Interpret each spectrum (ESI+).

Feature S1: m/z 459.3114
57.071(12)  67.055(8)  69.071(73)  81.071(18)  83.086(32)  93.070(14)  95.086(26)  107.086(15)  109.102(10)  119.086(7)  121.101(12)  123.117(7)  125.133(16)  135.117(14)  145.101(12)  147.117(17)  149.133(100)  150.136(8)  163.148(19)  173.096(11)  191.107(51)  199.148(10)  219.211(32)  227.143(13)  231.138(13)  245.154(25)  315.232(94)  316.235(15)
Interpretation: Low-mass fragments fit 163.148 C12H19+, 149.133 C11H17+, 147.117 C11H15+, 145.101 C11H13+, 125.133 C9H17+, 123.117 C9H15+, 121.101 C9H13+, 119.086 C9H11+, 109.102 C8H13+, 107.086 C8H11+, 95.086 C7H11+, 93.070 C7H9+, 83.086 C6H11+, 81.071 C6H9+, 69.071 C5H9+, 67.055 C5H7+, 57.071 C4H9+. No confident formula. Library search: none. RT = 49.0 min

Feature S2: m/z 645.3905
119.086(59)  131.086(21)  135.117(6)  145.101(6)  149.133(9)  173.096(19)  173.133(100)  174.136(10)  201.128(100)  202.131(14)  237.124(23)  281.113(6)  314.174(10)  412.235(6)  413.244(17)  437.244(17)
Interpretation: Low-mass fragments fit 149.133 C11H17+, 145.101 C11H13+, 131.086 C10H11+, 119.086 C9H11+. No confident formula. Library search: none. RT = 47.5 min

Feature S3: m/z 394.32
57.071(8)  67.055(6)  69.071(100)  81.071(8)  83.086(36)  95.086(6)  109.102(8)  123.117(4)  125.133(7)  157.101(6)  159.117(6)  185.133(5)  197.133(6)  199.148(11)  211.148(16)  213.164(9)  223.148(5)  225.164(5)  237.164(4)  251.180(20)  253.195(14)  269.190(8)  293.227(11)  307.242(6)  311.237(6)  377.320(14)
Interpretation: Low-mass fragments fit 159.117 C12H15+, 157.101 C12H13+, 125.133 C9H17+, 109.102 C8H13+, 95.086 C7H11+, 83.086 C6H11+, 81.071 C6H9+, 69.071 C5H9+, 67.055 C5H7+, 57.071 C4H9+. No confident formula. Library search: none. RT = 48.9 min

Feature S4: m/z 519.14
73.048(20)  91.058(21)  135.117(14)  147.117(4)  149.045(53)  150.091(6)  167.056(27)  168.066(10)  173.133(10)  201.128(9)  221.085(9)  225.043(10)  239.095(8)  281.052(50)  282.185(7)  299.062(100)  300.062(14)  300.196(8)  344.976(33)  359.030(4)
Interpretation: No confident formula. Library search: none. RT = 48.0 min

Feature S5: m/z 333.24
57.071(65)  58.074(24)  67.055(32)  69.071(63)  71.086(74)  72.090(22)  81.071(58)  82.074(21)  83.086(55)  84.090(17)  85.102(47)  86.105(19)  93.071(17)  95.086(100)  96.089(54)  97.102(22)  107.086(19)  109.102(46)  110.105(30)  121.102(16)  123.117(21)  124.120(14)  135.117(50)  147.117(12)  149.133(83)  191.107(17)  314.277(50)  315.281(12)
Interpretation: Low-mass fragments fit 149.133 C11H17+, 123.117 C9H15+, 121.102 C9H13+, 109.102 C8H13+, 107.086 C8H11+, 97.102 C7H13+, 95.086 C7H11+, 93.071 C7H9+, 85.102 C6H13+, 83.086 C6H11+, 81.071 C6H9+, 71.086 C5H11+, 69.071 C5H9+, 67.055 C5H7+, 57.071 C4H9+. No confident formula. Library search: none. RT = 48.9 min

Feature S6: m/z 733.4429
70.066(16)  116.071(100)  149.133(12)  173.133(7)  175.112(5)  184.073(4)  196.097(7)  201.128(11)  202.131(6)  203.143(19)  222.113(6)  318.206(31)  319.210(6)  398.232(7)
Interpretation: Low-mass fragments fit 149.133 C11H17+, 116.071 C5H10NO2+, 70.066 C4H8N+. Commonly read as 70.066 (proline immonium), though other structures fit. No confident formula. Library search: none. RT = 47.7 min

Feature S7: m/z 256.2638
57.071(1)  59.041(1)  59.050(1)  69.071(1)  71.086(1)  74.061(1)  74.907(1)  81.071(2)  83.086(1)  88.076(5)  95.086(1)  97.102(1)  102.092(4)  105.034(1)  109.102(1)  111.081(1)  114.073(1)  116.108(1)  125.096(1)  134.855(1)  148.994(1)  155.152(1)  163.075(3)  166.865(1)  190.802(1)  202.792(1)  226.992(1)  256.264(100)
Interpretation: Low-mass fragments fit 116.108 C6H14NO+, 102.092 C5H12NO+, 97.102 C7H13+, 88.076 C4H10NO+, 83.086 C6H11+, 74.061 C3H8NO+, 71.086 C5H11+, 69.071 C5H9+, 59.050 C3H7O+, 57.071 C4H9+. No confident formula. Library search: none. RT = 47.9 min

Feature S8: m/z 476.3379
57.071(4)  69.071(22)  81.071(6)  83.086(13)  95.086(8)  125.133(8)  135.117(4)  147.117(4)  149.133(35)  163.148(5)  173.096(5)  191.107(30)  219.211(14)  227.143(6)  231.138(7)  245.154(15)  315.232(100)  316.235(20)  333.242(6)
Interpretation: Low-mass fragments fit 163.148 C12H19+, 149.133 C11H17+, 125.133 C9H17+, 95.086 C7H11+, 83.086 C6H11+, 81.071 C6H9+, 69.071 C5H9+. No confident formula. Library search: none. RT = 48.9 min

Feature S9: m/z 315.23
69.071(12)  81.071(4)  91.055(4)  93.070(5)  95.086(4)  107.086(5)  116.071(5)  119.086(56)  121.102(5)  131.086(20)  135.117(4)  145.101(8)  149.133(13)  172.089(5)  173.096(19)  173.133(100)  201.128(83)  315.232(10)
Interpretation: Low-mass fragments fit 149.133 C11H17+, 119.086 C9H11+, 107.086 C8H11+, 93.070 C7H9+, 69.071 C5H9+. No confident formula. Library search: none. RT = 48.8 min

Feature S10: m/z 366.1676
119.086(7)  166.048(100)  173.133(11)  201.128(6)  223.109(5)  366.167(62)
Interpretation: Low-mass fragments fit 119.086 C9H11+. No confident formula. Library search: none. RT = 48.1 min

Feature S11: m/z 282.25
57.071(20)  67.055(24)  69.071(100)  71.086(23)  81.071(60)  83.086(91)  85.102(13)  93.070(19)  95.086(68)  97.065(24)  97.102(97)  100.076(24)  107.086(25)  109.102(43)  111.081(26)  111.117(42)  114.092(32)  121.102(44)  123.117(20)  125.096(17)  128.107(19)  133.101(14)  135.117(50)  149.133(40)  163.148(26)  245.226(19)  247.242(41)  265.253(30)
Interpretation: Low-mass fragments fit 81.071 C6H9+, 71.086 C5H11+, 69.071 C5H9+, 67.055 C5H7+, 57.071 C4H9+. No confident formula. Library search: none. RT = 48.8 min

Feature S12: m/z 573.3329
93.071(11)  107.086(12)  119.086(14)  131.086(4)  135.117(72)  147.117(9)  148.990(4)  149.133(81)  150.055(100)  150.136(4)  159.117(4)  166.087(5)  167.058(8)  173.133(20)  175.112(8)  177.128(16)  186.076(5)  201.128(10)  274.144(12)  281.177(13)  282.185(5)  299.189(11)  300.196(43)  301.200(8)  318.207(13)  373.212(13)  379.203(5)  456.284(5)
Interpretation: Low-mass fragments fit 149.133 C11H17+, 147.117 C11H15+, 119.086 C9H11+, 107.086 C8H11+, 93.071 C7H9+. No confident formula. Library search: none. RT = 48.2 min

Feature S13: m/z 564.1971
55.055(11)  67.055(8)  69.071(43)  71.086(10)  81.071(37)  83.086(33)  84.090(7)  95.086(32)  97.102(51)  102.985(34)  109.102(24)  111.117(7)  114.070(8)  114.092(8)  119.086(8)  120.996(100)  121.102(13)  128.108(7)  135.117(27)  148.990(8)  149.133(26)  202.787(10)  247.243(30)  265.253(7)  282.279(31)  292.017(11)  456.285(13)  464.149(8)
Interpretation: Low-mass fragments fit 149.133 C11H17+, 128.108 C7H14NO+, 121.102 C9H13+, 119.086 C9H11+, 114.092 C6H12NO+, 111.117 C8H15+, 109.102 C8H13+, 97.102 C7H13+, 95.086 C7H11+, 83.086 C6H11+, 81.071 C6H9+, 71.086 C5H11+, 69.071 C5H9+, 67.055 C5H7+, 55.055 C4H7+. No confident formula. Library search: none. RT = 49.0 min

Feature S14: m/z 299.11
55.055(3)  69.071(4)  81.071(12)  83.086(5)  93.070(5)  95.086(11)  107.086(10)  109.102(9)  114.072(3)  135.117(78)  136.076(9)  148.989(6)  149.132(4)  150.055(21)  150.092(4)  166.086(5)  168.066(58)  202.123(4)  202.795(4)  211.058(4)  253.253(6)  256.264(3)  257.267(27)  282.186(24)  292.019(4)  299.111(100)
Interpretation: Low-mass fragments fit 109.102 C8H13+, 107.086 C8H11+, 95.086 C7H11+, 93.070 C7H9+, 83.086 C6H11+, 81.071 C6H9+, 69.071 C5H9+. No confident formula. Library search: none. RT = 47.9 min

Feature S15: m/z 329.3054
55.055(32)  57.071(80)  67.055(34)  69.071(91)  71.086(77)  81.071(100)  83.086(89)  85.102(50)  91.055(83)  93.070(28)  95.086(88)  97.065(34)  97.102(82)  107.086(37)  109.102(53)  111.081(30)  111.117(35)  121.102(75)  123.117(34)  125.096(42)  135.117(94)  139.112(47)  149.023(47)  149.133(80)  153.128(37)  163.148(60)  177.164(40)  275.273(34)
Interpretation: Low-mass fragments fit 125.096 C8H13O+, 123.117 C9H15+, 121.102 C9H13+, 111.117 C8H15+, 111.081 C7H11O+, 109.102 C8H13+, 107.086 C8H11+, 97.102 C7H13+, 97.065 C6H9O+, 95.086 C7H11+, 93.070 C7H9+, 91.055 C7H7+, 85.102 C6H13+, 83.086 C6H11+, 81.071 C6H9+, 71.086 C5H11+, 69.071 C5H9+, 67.055 C5H7+, 57.071 C4H9+, 55.055 C4H7+. Commonly read as 91.055 (benzyl or tropylium), though other structures fit. No confident formula. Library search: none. RT = 47.4 min

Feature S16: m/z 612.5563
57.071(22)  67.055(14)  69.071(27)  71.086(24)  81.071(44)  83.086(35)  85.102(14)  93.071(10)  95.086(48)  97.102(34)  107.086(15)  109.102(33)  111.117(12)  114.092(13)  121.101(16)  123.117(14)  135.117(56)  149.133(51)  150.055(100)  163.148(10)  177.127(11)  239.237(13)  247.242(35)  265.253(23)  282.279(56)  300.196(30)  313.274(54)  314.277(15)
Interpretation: Low-mass fragments fit 163.148 C12H19+, 149.133 C11H17+, 123.117 C9H15+, 121.101 C9H13+, 114.092 C6H12NO+, 111.117 C8H15+, 109.102 C8H13+, 107.086 C8H11+, 97.102 C7H13+, 95.086 C7H11+, 93.071 C7H9+, 85.102 C6H13+, 83.086 C6H11+, 81.071 C6H9+, 71.086 C5H11+, 69.071 C5H9+, 67.055 C5H7+, 57.071 C4H9+. No confident formula. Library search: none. RT = 49.0 min

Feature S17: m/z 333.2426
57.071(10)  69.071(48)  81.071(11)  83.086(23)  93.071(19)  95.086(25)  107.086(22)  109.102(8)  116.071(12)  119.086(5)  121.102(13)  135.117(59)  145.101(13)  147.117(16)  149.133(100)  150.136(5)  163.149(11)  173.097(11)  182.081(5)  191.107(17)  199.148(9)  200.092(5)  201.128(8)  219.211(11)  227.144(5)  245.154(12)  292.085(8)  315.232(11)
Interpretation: Low-mass fragments fit 163.149 C12H19+, 149.133 C11H17+, 147.117 C11H15+, 145.101 C11H13+, 121.102 C9H13+, 116.071 C5H10NO2+, 109.102 C8H13+, 107.086 C8H11+, 95.086 C7H11+, 93.071 C7H9+, 83.086 C6H11+, 81.071 C6H9+, 69.071 C5H9+, 57.071 C4H9+. No confident formula. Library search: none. RT = 48.6 min

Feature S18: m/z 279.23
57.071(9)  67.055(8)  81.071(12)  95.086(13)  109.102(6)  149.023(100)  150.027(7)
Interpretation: Low-mass fragments fit 67.055 C5H7+, 57.071 C4H9+. No confident formula. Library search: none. RT = 47.7 min

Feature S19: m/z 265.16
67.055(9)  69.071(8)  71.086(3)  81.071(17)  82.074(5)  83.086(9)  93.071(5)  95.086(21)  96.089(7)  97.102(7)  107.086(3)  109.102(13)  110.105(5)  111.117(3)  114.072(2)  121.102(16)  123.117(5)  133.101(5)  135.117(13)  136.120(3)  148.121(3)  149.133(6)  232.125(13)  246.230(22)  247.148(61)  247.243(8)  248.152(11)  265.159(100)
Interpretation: Low-mass fragments fit 133.101 C10H13+, 121.102 C9H13+, 97.102 C7H13+, 95.086 C7H11+, 93.071 C7H9+, 83.086 C6H11+, 81.071 C6H9+, 69.071 C5H9+, 67.055 C5H7+. No confident formula. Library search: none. RT = 48.9 min

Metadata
Organism or sample type: Aspergillus aculeatus
MS platform: Q Exactive
Dataset: FAC-MS A terreus
Keywords: FAC-MS
